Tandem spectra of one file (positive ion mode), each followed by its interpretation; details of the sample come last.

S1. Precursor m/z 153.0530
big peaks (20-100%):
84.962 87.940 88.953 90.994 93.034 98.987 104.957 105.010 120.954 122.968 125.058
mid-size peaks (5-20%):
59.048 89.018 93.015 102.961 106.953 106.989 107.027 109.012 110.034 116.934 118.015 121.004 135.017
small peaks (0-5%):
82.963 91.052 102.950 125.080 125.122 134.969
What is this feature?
Neutral losses: CO to 125.058. Retention time: 7.9 min.

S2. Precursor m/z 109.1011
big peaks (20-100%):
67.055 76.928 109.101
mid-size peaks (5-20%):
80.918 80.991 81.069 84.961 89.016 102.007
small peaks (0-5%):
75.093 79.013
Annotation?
Composition C8H13+; not identified further. This scan alone may not settle the call. Retention time: 8.1 min.

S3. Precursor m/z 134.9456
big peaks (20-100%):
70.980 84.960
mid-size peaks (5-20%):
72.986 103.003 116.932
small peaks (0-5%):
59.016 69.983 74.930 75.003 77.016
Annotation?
Likely inorganic or metal-containing ion. Retention time: 8.2 min.

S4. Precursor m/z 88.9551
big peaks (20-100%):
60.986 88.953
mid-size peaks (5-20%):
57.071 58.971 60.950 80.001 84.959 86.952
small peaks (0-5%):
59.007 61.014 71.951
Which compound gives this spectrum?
Likely inorganic or metal-containing ion. Retention time: 8.3 min.

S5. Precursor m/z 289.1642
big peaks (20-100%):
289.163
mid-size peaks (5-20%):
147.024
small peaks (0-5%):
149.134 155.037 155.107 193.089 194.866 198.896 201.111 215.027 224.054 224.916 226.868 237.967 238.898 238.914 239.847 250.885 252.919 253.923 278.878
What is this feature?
Best ion formula, uncertain: C12H26NaO6+. Another ion of the same compound would help confirm this. Retention time: 8.3 min.

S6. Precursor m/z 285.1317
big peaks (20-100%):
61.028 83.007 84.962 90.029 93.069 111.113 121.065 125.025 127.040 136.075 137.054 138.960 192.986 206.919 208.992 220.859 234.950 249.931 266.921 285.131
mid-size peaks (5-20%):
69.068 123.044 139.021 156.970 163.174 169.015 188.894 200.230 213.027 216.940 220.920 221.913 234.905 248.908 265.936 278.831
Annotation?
Best ion formula, uncertain: C14H21O6+. This scan alone may not settle the call. Some main peaks are unassigned, so the spectrum may be mixed. Retention time: 8.4 min.

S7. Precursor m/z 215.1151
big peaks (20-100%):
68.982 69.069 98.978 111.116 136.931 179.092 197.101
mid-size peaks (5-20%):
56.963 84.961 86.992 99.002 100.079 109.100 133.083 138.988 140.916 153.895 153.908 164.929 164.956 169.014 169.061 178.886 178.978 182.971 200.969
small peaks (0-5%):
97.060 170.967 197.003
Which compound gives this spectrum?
No annotation. Retention time: 8.5 min.

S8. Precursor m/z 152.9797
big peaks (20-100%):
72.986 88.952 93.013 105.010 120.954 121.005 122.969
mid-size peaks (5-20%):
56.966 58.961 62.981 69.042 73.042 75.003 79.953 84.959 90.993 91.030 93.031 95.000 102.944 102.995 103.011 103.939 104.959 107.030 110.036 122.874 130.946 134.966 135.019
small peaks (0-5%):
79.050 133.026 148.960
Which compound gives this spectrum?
Neutral losses: CH2O to 122.969, CH4O to 120.954. Retention time: 8.6 min.

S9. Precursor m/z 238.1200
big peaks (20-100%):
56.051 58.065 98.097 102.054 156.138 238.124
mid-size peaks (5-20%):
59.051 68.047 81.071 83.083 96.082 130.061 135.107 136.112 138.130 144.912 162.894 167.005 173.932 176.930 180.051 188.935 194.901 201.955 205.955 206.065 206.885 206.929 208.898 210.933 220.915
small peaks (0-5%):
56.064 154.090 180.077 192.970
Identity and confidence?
Formula candidates: C9H21NO4P+ (score 0.19, explains 55%). Retention time: 8.7 min.

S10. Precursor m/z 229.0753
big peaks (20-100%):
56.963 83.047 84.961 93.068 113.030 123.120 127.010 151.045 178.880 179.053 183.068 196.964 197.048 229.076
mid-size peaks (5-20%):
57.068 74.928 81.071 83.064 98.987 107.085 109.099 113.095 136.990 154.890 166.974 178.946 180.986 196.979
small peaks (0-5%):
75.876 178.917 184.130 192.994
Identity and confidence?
Neutral losses: CH4O to 197.048, CH2O2 to 183.068. Retention time: 8.8 min.

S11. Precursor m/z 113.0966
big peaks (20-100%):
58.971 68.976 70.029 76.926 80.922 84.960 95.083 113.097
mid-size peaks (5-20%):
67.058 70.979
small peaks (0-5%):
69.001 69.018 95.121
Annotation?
C7H13O+; most likely C7H12O as [M+H]+. No structure assigned. Some main peaks are unassigned, so the spectrum may be mixed. Retention time: 8.9 min.

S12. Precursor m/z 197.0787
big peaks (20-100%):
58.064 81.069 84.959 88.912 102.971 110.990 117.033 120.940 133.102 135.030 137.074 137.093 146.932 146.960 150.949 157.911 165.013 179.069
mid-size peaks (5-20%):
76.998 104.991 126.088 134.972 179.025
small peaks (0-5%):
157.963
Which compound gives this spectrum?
Neutral losses: H2O to 179.069. Retention time: 9.0 min.

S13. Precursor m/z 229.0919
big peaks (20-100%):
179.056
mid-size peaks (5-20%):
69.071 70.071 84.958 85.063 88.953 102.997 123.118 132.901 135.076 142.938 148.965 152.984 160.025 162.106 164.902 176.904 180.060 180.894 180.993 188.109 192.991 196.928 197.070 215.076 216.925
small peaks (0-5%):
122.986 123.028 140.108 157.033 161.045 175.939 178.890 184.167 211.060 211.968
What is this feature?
Unassigned. Retention time: 9.1 min.

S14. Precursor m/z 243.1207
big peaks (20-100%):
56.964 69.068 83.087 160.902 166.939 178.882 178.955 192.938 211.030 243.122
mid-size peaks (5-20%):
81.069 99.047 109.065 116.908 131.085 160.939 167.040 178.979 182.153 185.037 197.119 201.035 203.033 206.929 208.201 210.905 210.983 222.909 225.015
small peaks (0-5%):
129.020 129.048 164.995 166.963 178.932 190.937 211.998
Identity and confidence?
Neutral losses: C6H10O5 to 81.069. Retention time: 9.2 min.

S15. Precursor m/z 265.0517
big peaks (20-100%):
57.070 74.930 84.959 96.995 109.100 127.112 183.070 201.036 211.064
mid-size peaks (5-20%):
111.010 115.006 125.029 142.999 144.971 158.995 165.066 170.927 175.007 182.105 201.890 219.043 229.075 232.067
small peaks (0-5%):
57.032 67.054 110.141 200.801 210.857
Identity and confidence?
Neutral losses: HCl to 229.075, CH2O2 + H2O to 201.036. Formula candidates: C8H18KO5S+ (score 0.17, explains 64%). Retention time: 9.2 min.

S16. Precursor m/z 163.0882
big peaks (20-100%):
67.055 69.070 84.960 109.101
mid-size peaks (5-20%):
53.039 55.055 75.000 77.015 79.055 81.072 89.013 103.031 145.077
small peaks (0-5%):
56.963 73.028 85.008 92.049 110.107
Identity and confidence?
No confident match or formula. Retention time: 9.3 min.

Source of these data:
MS platform: 6545 Q-TOF LC/MS
Study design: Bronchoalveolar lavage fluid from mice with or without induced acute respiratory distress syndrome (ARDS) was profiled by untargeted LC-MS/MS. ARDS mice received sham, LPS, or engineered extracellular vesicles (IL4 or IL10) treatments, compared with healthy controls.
This injection: run type: blank
Title: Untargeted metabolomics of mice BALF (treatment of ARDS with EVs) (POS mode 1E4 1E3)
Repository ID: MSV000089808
